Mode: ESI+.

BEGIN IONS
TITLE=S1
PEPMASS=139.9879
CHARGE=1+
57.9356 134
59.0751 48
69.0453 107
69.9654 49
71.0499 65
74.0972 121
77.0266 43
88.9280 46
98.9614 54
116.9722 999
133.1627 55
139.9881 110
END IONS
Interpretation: Unassigned. Eluted at 13.1 min.

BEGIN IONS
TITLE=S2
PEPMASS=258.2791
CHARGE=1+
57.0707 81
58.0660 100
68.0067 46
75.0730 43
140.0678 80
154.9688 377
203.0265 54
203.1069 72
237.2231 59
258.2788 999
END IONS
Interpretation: Tentative composition C16H36NO+. Eluted at 10.4 min.

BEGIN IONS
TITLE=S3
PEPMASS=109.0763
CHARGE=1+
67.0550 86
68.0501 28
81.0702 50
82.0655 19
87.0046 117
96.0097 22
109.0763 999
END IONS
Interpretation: Likely formula C6H8N2 ([M+H]+, ion C6H9N2+). Eluted at 10.7 min.

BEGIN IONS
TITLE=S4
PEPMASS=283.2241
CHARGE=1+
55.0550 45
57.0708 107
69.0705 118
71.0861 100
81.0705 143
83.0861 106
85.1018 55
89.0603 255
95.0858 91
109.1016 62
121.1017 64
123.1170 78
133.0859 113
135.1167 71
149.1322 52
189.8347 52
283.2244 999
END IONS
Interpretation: Formula candidates: C15H32NaO3+ (88% of fragment height). Eluted at 10.6 min.

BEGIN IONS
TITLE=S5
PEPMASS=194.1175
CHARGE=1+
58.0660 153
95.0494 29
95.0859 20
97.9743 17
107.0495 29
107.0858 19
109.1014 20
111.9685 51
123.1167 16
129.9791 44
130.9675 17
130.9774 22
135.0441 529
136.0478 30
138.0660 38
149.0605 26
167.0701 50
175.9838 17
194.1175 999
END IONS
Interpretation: Tentatively (4-carboxyphenyl)methyl-trimethylazanium, C[N+](C)(C)Cc1ccc(C(=O)O)cc1 or a related isomer (C11H16NO2, [M]+). Eluted at 10.4 min.
Peak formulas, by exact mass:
- 194.1175 C11H16NO2+ precursor
- 149.0605 C9H9O2+
- 135.0441 C8H7O2+
- 107.0495 C7H7O+
- 95.0494 C6H7O+
- 58.0660 C3H8N+
Candidates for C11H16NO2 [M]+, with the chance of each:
- (4-carboxyphenyl)methyl-trimethylazanium, C[N+](C)(C)Cc1ccc(C(=O)O)cc1: 0.34
- (3-carboxyphenyl)methyl-trimethylazanium, C[N+](C)(C)Cc1cccc(C(=O)O)c1: 0.06
- other: 0.60

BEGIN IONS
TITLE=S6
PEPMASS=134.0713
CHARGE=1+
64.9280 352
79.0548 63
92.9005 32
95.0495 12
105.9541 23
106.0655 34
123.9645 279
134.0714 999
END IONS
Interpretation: The ion is C7H8N3+. Eluted at 10.5 min.

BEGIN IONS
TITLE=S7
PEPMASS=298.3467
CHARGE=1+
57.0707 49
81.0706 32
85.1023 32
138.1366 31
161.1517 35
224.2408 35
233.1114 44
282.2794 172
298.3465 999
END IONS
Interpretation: Tentative composition C20H44N+. Eluted at 10.5 min.

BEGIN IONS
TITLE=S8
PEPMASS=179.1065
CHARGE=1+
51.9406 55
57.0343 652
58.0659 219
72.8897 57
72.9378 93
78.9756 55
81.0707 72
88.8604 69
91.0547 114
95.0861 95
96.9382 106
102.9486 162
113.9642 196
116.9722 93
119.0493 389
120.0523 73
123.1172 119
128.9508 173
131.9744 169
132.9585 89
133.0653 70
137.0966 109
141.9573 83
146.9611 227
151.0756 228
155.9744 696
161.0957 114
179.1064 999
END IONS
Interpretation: Likely formula C11H14O2 ([M+H]+, ion C11H15O2+). Eluted at 10.4 min.

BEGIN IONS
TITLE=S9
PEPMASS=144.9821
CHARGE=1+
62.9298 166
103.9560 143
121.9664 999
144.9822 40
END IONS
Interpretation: Likely inorganic or metal-containing ion. Eluted at 13.4 min.

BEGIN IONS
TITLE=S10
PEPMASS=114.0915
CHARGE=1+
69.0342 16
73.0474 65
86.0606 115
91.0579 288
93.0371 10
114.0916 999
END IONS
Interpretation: The ion is C6H12NO+. A better scan would help confirm this. Eluted at 10.7 min.

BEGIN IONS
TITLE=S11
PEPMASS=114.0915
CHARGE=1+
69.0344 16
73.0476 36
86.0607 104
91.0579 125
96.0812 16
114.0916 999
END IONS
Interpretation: Neutral losses: H2O to 96.0812, C2H4 to 86.0607, C2H7N to 69.0344. Eluted at 12.6 min.

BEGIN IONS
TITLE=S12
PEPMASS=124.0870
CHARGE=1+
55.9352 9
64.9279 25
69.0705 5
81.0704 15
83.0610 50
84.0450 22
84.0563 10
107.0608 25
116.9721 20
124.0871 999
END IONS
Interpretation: The ion is C6H10N3+. Eluted at 10.6 min.

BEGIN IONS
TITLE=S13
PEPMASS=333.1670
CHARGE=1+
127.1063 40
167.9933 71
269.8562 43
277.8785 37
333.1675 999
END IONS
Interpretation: Tentative composition C17H26NaO5+. A better scan would help confirm this. Eluted at 10.4 min.

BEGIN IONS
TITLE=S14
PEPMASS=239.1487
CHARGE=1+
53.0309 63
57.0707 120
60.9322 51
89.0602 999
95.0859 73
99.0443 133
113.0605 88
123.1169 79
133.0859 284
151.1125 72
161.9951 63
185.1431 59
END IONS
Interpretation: [M+H]+ of C10H22O6, probably pentaethylene glycol, OCCOCCOCCOCCOCCO. Eluted at 10.7 min.
Peak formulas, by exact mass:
- 133.0859 C6H13O3+
- 123.1169 C9H15+
- 113.0605 C6H9O2+
- 99.0443 C5H7O2+
- 95.0859 C7H11+
- 89.0602 C4H9O2+
- 57.0707 C4H9+
Candidates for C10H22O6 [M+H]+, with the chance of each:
- pentaethylene glycol, OCCOCCOCCOCCOCCO: 0.77
- other: 0.23

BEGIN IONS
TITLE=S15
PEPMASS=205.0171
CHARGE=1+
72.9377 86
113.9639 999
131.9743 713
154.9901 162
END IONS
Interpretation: Likely inorganic or metal-containing ion. Eluted at 10.5 min.

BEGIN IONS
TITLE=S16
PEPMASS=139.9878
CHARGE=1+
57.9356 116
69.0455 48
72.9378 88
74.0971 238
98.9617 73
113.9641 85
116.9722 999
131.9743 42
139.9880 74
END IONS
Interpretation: Likely inorganic or metal-containing ion. Eluted at 10.4 min.

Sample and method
Species named by the depositors: Rattus norvegicus
Mass spectrometer: Q Exactive
Run details: method: wash method
Dataset: ONR Primary - Stool and Plasma
Tags: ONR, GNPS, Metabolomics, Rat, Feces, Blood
